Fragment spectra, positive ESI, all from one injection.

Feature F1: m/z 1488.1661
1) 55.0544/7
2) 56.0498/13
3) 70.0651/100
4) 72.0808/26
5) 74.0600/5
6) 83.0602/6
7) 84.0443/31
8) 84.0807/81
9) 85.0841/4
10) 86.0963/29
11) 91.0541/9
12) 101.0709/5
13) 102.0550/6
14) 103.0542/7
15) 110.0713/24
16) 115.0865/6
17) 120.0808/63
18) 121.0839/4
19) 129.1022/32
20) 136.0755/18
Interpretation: Fragments with one fitting formula: 136.0755 C8H10NO+, 129.1022 C6H13N2O+, 120.0808 C8H10N+, 115.0865 C5H11N2O+, 110.0713 C5H8N3+, 103.0542 C8H7+, 102.0550 C4H8NO2+, 91.0541 C7H7+, 86.0963 C5H12N+, 84.0807 C5H10N+, 84.0443 C4H6NO+, 83.0602 C4H7N2+, 74.0600 C3H8NO+, 72.0808 C4H10N+, 70.0651 C4H8N+, 56.0498 C3H6N+, 55.0544 C4H7+. Formula: undetermined. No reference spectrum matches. Elutes at 296 s.

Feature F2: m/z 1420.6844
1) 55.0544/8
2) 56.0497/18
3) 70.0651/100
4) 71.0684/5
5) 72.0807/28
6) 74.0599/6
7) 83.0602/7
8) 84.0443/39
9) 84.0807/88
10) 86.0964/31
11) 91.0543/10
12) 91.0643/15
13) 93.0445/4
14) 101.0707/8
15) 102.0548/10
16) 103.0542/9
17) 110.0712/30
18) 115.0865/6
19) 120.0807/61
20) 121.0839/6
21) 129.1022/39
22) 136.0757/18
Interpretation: Fragments with one fitting formula: 136.0757 C8H10NO+, 129.1022 C6H13N2O+, 120.0807 C8H10N+, 115.0865 C5H11N2O+, 110.0712 C5H8N3+, 103.0542 C8H7+, 102.0548 C4H8NO2+, 101.0707 C4H9N2O+, 91.0543 C7H7+, 86.0964 C5H12N+, 84.0807 C5H10N+, 84.0443 C4H6NO+, 83.0602 C4H7N2+, 74.0599 C3H8NO+, 72.0807 C4H10N+, 70.0651 C4H8N+, 56.0497 C3H6N+, 55.0544 C4H7+. Formula: undetermined. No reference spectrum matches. Elutes at 296 s.

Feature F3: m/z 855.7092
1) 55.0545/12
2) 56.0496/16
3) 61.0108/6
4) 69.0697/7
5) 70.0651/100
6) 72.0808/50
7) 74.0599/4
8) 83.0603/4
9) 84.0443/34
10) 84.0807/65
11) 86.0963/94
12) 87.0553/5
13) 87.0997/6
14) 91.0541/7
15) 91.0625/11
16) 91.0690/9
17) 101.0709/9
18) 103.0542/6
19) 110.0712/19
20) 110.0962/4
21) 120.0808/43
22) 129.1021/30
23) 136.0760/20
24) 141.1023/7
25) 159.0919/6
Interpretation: Fragments with one fitting formula: 159.0919 C10H11N2+, 141.1023 C7H13N2O+, 136.0760 C8H10NO+, 129.1021 C6H13N2O+, 120.0808 C8H10N+, 110.0712 C5H8N3+, 103.0542 C8H7+, 101.0709 C4H9N2O+, 91.0541 C7H7+, 87.0553 C3H7N2O+, 86.0963 C5H12N+, 84.0807 C5H10N+, 84.0443 C4H6NO+, 72.0808 C4H10N+, 70.0651 C4H8N+, 69.0697 C5H9+, 56.0496 C3H6N+, 55.0545 C4H7+. Formula: undetermined. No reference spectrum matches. Elutes at 297 s.

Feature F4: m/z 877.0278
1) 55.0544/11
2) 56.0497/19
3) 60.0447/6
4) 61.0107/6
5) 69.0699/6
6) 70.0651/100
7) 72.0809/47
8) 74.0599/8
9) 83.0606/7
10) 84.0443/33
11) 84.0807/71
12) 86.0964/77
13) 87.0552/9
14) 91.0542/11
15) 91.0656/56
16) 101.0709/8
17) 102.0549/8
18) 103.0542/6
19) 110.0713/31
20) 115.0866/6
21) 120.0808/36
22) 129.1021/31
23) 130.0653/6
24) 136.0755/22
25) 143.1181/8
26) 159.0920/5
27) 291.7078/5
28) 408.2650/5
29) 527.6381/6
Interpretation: Fragments with one fitting formula: 159.0920 C10H11N2+, 143.1181 C7H15N2O+, 136.0755 C8H10NO+, 130.0653 C9H8N+, 129.1021 C6H13N2O+, 120.0808 C8H10N+, 115.0866 C5H11N2O+, 110.0713 C5H8N3+, 103.0542 C8H7+, 102.0549 C4H8NO2+, 101.0709 C4H9N2O+, 91.0542 C7H7+, 87.0552 C3H7N2O+, 86.0964 C5H12N+, 84.0807 C5H10N+, 84.0443 C4H6NO+, 83.0606 C4H7N2+, 74.0599 C3H8NO+, 72.0809 C4H10N+, 70.0651 C4H8N+, 69.0699 C5H9+, 60.0447 C2H6NO+, 56.0497 C3H6N+, 55.0544 C4H7+. Formula: undetermined. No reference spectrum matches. Elutes at 297 s.

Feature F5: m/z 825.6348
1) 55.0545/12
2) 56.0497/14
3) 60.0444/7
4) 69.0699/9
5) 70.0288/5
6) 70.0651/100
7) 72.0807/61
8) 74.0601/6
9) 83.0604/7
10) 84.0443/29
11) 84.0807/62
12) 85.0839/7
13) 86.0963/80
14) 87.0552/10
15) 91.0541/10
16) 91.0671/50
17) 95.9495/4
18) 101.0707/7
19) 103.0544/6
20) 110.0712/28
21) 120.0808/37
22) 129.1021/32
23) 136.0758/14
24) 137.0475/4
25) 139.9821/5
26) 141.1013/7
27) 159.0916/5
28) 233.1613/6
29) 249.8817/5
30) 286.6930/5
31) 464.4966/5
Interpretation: Fragments with one fitting formula: 159.0916 C10H11N2+, 136.0758 C8H10NO+, 129.1021 C6H13N2O+, 120.0808 C8H10N+, 110.0712 C5H8N3+, 103.0544 C8H7+, 101.0707 C4H9N2O+, 91.0541 C7H7+, 87.0552 C3H7N2O+, 86.0963 C5H12N+, 84.0807 C5H10N+, 84.0443 C4H6NO+, 83.0604 C4H7N2+, 74.0601 C3H8NO+, 72.0807 C4H10N+, 70.0651 C4H8N+, 70.0288 C3H4NO+, 69.0699 C5H9+, 60.0444 C2H6NO+, 56.0497 C3H6N+, 55.0545 C4H7+. Formula: undetermined. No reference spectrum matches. Elutes at 297 s.

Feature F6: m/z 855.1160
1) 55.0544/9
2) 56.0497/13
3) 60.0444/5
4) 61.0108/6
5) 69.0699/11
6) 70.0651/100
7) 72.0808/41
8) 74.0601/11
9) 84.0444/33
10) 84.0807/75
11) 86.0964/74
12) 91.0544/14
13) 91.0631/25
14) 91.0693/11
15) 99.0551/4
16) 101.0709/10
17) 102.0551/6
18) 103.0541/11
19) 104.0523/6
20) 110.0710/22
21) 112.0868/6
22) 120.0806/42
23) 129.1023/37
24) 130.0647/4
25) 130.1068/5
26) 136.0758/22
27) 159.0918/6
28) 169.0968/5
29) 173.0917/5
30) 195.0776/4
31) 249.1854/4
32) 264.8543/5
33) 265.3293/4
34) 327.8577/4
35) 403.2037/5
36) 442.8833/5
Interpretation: Fragments with one fitting formula: 169.0968 C8H13N2O2+, 159.0918 C10H11N2+, 136.0758 C8H10NO+, 129.1023 C6H13N2O+, 120.0806 C8H10N+, 112.0868 C5H10N3+, 110.0710 C5H8N3+, 103.0541 C8H7+, 102.0551 C4H8NO2+, 101.0709 C4H9N2O+, 91.0544 C7H7+, 86.0964 C5H12N+, 84.0807 C5H10N+, 84.0444 C4H6NO+, 74.0601 C3H8NO+, 72.0808 C4H10N+, 70.0651 C4H8N+, 69.0699 C5H9+, 56.0497 C3H6N+, 55.0544 C4H7+. Formula: undetermined. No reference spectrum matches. Elutes at 298 s.

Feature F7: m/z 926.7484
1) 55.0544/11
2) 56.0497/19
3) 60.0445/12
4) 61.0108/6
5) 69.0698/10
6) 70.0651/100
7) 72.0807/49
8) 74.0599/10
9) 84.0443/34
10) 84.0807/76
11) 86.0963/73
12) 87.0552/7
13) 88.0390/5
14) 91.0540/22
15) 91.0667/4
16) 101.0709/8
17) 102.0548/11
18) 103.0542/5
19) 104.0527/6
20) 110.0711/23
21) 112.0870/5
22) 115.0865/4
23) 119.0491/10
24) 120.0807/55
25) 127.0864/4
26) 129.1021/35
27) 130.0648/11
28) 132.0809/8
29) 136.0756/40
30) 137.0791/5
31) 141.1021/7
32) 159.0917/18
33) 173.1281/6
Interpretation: Fragments with one fitting formula: 159.0917 C10H11N2+, 141.1021 C7H13N2O+, 136.0756 C8H10NO+, 132.0809 C9H10N+, 130.0648 C9H8N+, 129.1021 C6H13N2O+, 120.0807 C8H10N+, 110.0711 C5H8N3+, 102.0548 C4H8NO2+, 101.0709 C4H9N2O+, 91.0540 C7H7+, 87.0552 C3H7N2O+, 86.0963 C5H12N+, 84.0807 C5H10N+, 84.0443 C4H6NO+, 74.0599 C3H8NO+, 72.0807 C4H10N+, 70.0651 C4H8N+, 69.0698 C5H9+, 60.0445 C2H6NO+, 56.0497 C3H6N+, 55.0544 C4H7+. Formula: undetermined. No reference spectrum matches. Elutes at 299 s.

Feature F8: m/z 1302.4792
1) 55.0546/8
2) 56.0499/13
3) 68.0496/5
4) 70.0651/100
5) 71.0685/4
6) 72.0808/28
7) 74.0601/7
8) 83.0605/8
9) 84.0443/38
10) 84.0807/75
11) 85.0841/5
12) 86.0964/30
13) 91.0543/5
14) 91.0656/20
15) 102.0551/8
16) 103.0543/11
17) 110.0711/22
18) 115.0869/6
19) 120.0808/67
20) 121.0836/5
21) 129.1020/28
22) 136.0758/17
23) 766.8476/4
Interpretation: Fragments with one fitting formula: 136.0758 C8H10NO+, 129.1020 C6H13N2O+, 120.0808 C8H10N+, 115.0869 C5H11N2O+, 110.0711 C5H8N3+, 103.0543 C8H7+, 102.0551 C4H8NO2+, 91.0543 C7H7+, 86.0964 C5H12N+, 84.0807 C5H10N+, 84.0443 C4H6NO+, 83.0605 C4H7N2+, 74.0601 C3H8NO+, 72.0808 C4H10N+, 70.0651 C4H8N+, 56.0499 C3H6N+, 55.0546 C4H7+. Formula: undetermined. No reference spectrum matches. Elutes at 299 s.

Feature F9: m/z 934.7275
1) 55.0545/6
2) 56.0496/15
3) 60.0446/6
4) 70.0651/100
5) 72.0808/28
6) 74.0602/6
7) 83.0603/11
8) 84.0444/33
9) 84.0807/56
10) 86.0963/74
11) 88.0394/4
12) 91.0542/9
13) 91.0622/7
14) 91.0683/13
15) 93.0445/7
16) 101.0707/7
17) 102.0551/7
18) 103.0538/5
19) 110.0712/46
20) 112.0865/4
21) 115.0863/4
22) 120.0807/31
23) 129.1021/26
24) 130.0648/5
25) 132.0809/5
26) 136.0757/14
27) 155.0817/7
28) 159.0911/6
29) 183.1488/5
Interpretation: Fragments with one fitting formula: 159.0911 C10H11N2+, 155.0817 C7H11N2O2+, 136.0757 C8H10NO+, 130.0648 C9H8N+, 129.1021 C6H13N2O+, 120.0807 C8H10N+, 110.0712 C5H8N3+, 103.0538 C8H7+, 102.0551 C4H8NO2+, 101.0707 C4H9N2O+, 93.0445 C5H5N2+, 91.0542 C7H7+, 86.0963 C5H12N+, 84.0807 C5H10N+, 84.0444 C4H6NO+, 83.0603 C4H7N2+, 74.0602 C3H8NO+, 72.0808 C4H10N+, 70.0651 C4H8N+, 60.0446 C2H6NO+, 56.0496 C3H6N+, 55.0545 C4H7+. Formula: undetermined. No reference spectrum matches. Elutes at 299 s.

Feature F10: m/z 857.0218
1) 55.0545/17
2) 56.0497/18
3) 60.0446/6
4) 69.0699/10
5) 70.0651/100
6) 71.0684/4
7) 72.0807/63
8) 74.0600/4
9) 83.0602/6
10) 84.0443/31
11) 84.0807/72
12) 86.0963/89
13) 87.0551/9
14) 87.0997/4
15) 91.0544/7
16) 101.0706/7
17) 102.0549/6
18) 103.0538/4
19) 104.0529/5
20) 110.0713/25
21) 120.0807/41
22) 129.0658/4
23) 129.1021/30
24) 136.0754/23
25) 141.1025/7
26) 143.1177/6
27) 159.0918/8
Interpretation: Fragments with one fitting formula: 159.0918 C10H11N2+, 143.1177 C7H15N2O+, 141.1025 C7H13N2O+, 136.0754 C8H10NO+, 129.1021 C6H13N2O+, 120.0807 C8H10N+, 110.0713 C5H8N3+, 102.0549 C4H8NO2+, 101.0706 C4H9N2O+, 91.0544 C7H7+, 87.0551 C3H7N2O+, 86.0963 C5H12N+, 84.0807 C5H10N+, 84.0443 C4H6NO+, 83.0602 C4H7N2+, 72.0807 C4H10N+, 70.0651 C4H8N+, 69.0699 C5H9+, 60.0446 C2H6NO+, 56.0497 C3H6N+, 55.0545 C4H7+. Formula: undetermined. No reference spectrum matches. Elutes at 299 s.

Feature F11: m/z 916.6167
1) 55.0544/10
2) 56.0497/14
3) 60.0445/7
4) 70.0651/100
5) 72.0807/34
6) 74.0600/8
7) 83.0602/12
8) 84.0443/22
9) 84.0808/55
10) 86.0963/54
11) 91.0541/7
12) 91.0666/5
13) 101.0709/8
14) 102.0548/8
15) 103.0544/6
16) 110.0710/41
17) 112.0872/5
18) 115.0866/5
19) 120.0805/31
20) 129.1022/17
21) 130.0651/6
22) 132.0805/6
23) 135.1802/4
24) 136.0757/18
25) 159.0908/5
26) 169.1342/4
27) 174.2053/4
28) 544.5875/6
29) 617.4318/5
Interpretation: Fragments with one fitting formula: 136.0757 C8H10NO+, 132.0805 C9H10N+, 130.0651 C9H8N+, 129.1022 C6H13N2O+, 120.0805 C8H10N+, 110.0710 C5H8N3+, 103.0544 C8H7+, 102.0548 C4H8NO2+, 101.0709 C4H9N2O+, 91.0541 C7H7+, 86.0963 C5H12N+, 84.0808 C5H10N+, 84.0443 C4H6NO+, 83.0602 C4H7N2+, 74.0600 C3H8NO+, 72.0807 C4H10N+, 70.0651 C4H8N+, 60.0445 C2H6NO+, 56.0497 C3H6N+, 55.0544 C4H7+. Formula: undetermined. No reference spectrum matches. Elutes at 300 s.

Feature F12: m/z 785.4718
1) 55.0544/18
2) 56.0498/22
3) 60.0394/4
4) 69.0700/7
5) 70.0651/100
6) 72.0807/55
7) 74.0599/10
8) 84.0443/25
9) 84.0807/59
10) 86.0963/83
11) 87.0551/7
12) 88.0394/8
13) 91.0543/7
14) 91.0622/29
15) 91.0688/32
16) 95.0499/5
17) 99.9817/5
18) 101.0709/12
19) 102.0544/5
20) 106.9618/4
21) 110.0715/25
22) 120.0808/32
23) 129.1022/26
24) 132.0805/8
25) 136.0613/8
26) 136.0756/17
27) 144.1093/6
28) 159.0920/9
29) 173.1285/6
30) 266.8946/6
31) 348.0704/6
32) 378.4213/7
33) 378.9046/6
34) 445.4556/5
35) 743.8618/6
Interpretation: Fragments with one fitting formula: 173.1285 C8H17N2O2+, 159.0920 C10H11N2+, 136.0756 C8H10NO+, 132.0805 C9H10N+, 129.1022 C6H13N2O+, 120.0808 C8H10N+, 110.0715 C5H8N3+, 101.0709 C4H9N2O+, 91.0543 C7H7+, 88.0394 C3H6NO2+, 87.0551 C3H7N2O+, 86.0963 C5H12N+, 84.0807 C5H10N+, 84.0443 C4H6NO+, 74.0599 C3H8NO+, 72.0807 C4H10N+, 70.0651 C4H8N+, 69.0700 C5H9+, 56.0498 C3H6N+, 55.0544 C4H7+. Formula: undetermined. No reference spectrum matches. Elutes at 300 s.

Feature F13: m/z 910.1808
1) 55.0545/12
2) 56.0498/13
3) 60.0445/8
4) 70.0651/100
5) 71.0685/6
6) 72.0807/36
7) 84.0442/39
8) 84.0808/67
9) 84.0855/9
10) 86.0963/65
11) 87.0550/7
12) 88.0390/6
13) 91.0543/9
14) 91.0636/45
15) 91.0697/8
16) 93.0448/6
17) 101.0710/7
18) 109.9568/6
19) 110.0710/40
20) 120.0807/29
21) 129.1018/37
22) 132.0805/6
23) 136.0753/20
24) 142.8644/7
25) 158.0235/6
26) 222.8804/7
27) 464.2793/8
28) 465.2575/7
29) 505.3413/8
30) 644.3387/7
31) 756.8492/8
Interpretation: Fragments with one fitting formula: 136.0753 C8H10NO+, 132.0805 C9H10N+, 129.1018 C6H13N2O+, 120.0807 C8H10N+, 110.0710 C5H8N3+, 101.0710 C4H9N2O+, 93.0448 C5H5N2+, 91.0543 C7H7+, 88.0390 C3H6NO2+, 87.0550 C3H7N2O+, 86.0963 C5H12N+, 84.0808 C5H10N+, 84.0442 C4H6NO+, 72.0807 C4H10N+, 70.0651 C4H8N+, 60.0445 C2H6NO+, 56.0498 C3H6N+, 55.0545 C4H7+. Formula: undetermined. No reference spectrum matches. Elutes at 300 s.

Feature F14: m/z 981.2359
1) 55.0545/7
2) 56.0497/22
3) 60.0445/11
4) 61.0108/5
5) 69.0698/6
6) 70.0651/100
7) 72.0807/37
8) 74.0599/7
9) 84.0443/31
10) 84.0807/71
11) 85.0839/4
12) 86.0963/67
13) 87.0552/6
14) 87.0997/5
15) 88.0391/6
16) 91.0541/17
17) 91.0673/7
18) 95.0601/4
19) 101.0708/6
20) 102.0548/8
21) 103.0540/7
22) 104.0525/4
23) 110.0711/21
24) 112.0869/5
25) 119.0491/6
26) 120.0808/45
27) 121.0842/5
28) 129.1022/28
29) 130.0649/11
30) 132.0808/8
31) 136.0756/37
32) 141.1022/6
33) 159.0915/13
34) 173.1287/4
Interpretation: Fragments with one fitting formula: 159.0915 C10H11N2+, 141.1022 C7H13N2O+, 136.0756 C8H10NO+, 132.0808 C9H10N+, 130.0649 C9H8N+, 129.1022 C6H13N2O+, 120.0808 C8H10N+, 110.0711 C5H8N3+, 103.0540 C8H7+, 102.0548 C4H8NO2+, 101.0708 C4H9N2O+, 91.0541 C7H7+, 88.0391 C3H6NO2+, 87.0552 C3H7N2O+, 86.0963 C5H12N+, 84.0807 C5H10N+, 84.0443 C4H6NO+, 74.0599 C3H8NO+, 72.0807 C4H10N+, 70.0651 C4H8N+, 69.0698 C5H9+, 60.0445 C2H6NO+, 56.0497 C3H6N+, 55.0545 C4H7+. Formula: undetermined. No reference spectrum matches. Elutes at 301 s.

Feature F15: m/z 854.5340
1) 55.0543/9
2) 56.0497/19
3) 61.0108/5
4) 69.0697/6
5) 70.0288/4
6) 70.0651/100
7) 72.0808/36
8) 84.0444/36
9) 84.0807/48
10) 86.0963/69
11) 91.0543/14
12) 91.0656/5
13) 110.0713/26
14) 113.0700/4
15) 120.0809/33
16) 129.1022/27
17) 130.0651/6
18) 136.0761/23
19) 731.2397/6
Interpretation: Fragments with one fitting formula: 136.0761 C8H10NO+, 130.0651 C9H8N+, 129.1022 C6H13N2O+, 120.0809 C8H10N+, 110.0713 C5H8N3+, 91.0543 C7H7+, 86.0963 C5H12N+, 84.0807 C5H10N+, 84.0444 C4H6NO+, 72.0808 C4H10N+, 70.0651 C4H8N+, 69.0697 C5H9+, 56.0497 C3H6N+, 55.0543 C4H7+. Formula: undetermined. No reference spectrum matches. Elutes at 301 s.

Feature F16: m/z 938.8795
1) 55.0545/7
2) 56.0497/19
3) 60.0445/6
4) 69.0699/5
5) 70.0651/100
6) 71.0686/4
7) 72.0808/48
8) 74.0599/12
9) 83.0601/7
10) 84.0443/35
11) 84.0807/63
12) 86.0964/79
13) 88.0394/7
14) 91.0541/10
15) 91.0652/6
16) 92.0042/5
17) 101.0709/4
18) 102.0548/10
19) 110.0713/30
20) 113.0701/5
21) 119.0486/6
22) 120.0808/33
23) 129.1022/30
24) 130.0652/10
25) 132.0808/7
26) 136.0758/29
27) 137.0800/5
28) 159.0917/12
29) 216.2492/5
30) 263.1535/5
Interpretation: Fragments with one fitting formula: 159.0917 C10H11N2+, 136.0758 C8H10NO+, 132.0808 C9H10N+, 130.0652 C9H8N+, 129.1022 C6H13N2O+, 120.0808 C8H10N+, 110.0713 C5H8N3+, 102.0548 C4H8NO2+, 91.0541 C7H7+, 88.0394 C3H6NO2+, 86.0964 C5H12N+, 84.0807 C5H10N+, 84.0443 C4H6NO+, 83.0601 C4H7N2+, 74.0599 C3H8NO+, 72.0808 C4H10N+, 70.0651 C4H8N+, 60.0445 C2H6NO+, 56.0497 C3H6N+, 55.0545 C4H7+. Formula: undetermined. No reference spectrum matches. Elutes at 301 s.

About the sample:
Organism or sample type: Mus musculus
MS platform: Q Exactive
Preparation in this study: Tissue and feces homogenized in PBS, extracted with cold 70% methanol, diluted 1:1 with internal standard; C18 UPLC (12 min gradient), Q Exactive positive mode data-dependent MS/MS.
This injection: material: cecum; genotype: Baat knockout; extract: 70% methanol
Study: BAAT knockout mouse metabolome
